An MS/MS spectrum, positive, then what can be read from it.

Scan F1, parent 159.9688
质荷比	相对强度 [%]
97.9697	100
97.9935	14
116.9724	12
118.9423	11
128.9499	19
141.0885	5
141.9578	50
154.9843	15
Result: Likely inorganic or metal-containing ion. It comes off at 4.8 min.

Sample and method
Organism or sample type: Homo sapiens
Instrument: maXis
Clinical group: severe dental caries
Extract: methanol-water (4:1)
Method: C18 reverse phase, ESI positive, maXis
Material: saliva
Dentition stage: Primary
Title: Children Saliva
